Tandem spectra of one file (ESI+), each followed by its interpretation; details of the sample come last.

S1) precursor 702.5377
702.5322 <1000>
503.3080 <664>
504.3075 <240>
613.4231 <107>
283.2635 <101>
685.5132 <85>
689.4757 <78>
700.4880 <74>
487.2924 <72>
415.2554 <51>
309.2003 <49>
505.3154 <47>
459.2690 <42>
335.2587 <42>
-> Precursor loses NH3 to 685.5132. Tentative formulas, best first: C41H72N3O6+ (80% of fragment height). Elutes at 1677 s.

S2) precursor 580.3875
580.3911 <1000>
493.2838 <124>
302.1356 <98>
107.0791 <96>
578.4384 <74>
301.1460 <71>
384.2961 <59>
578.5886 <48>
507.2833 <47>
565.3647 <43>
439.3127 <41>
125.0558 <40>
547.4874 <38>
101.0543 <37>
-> Not annotated. Elutes at 1688 s.

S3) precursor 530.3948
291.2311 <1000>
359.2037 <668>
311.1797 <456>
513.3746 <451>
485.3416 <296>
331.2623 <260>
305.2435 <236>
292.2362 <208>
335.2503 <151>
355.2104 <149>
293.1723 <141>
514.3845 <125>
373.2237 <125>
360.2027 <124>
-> Tentative formulas, best first: C31H52N3O4+ (79% of fragment height). Elutes at 1680 s.

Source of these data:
Sample origin: Bacteria (unidentified marine isolate)
MS platform: micrOTOF-Q II
Method: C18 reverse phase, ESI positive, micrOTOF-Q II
Insecticidal activity class: C
Medium: A1 liquid medium
Extract: ethyl acetate
Material: bacterial culture extract
Study: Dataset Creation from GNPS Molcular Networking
